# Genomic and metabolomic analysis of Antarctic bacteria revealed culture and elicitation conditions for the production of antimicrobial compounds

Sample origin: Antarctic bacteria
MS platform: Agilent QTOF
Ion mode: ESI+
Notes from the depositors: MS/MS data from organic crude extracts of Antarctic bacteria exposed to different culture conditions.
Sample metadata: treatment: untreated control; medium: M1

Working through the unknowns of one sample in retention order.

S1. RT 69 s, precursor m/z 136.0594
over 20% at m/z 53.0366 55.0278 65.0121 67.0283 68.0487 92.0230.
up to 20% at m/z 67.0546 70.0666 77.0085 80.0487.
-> Small ions: 67.0546 C5H7+, 67.0283 C3H3N2+, 55.0278 C2H3N2+. Formula: undetermined. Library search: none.

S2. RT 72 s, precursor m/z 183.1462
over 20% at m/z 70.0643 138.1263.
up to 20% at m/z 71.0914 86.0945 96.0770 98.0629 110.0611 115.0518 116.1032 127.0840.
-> Losses from the precursor: C4H8 to 127.0840. Formula: undetermined. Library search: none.

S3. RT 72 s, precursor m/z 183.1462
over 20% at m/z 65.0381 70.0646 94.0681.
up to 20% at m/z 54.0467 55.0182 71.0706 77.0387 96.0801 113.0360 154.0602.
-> Formula: undetermined. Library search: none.

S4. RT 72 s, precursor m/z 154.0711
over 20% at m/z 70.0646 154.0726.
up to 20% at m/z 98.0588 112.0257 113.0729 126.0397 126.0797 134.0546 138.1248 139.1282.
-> Formula: undetermined. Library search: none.

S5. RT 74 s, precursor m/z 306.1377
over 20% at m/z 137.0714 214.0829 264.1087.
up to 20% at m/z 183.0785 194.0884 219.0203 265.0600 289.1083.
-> Formula: undetermined. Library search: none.

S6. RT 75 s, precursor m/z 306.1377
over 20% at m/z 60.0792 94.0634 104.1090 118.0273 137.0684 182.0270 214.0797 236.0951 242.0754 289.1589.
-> Small ions: 60.0792 C3H10N+. Formula: undetermined. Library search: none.

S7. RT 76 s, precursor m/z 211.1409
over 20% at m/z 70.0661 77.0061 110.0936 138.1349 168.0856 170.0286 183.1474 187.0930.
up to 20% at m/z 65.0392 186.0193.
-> Losses from the precursor: CO to 183.1474. Small ions: 70.0661 C4H8N+. Possible markers: 70.0661 (proline immonium). Formula: undetermined. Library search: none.

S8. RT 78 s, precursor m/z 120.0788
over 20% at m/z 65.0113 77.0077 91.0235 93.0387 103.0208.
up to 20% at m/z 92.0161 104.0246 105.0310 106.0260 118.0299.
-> Ion formula probably C6H11NNa+. Another ion of the same compound would help confirm this.

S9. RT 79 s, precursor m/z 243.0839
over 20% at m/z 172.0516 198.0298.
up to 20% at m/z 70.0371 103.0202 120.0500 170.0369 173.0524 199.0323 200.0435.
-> Ion formula probably C12H11N4O2+.
Peaks:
  200.0435 C10H6N3O2+ loss of C2H5N

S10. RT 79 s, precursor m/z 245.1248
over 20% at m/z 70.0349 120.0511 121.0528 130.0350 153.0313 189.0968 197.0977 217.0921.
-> The ion is C14H17N2O2+. This scan alone may not settle the call.

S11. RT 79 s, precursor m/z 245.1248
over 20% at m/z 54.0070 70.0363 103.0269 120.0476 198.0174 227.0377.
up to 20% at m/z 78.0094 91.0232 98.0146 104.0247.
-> Ion formula probably C14H17N2O2+. This scan alone may not settle the call. Some main peaks are unassigned, so the spectrum may be mixed.

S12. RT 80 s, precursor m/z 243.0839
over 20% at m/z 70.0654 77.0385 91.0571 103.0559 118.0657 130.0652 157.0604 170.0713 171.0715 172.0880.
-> Likely lumichrome, Cc1cc2nc3[nH]c(=O)[nH]c(=O)c3nc2cc1C (C12H10N4O2, [M+H]+).
Peaks:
  77.0385 C6H5+ phenyl
  118.0657 C8H8N+
  130.0652 C9H8N+
  170.0713 C10H8N3+ loss of C2H3NO2
  172.0880 C10H10N3+ loss of C2HNO2
Possible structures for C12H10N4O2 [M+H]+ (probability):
  lumichrome, Cc1cc2nc3[nH]c(=O)[nH]c(=O)c3nc2cc1C 0.75
  6,9-dimethyl-1H-benzo[g]pteridine-2,4-dione, Cc1ccc(C)c2nc3c(=O)[nH]c(=O)[nH]c3nc12 0.05
  not listed 0.20

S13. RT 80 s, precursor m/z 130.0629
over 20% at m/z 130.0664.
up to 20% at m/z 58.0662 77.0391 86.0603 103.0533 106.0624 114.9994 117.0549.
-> Losses from the precursor: HCN to 103.0533. Small ions: 86.0603 C4H8NO+, 77.0391 C6H5+, 58.0662 C3H8N+. Formula: undetermined. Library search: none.

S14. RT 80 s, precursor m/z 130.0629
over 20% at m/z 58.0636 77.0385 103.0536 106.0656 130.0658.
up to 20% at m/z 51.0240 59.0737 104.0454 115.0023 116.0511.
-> Small ions: 106.0656 C7H8N+, 77.0385 C6H5+, 51.0240 C4H3+. Formula: undetermined. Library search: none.

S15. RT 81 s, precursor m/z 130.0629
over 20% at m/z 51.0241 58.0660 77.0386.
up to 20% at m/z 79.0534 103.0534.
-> Small ions: 77.0386 C6H5+, 58.0660 C3H8N+, 51.0241 C4H3+. Formula: undetermined. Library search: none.
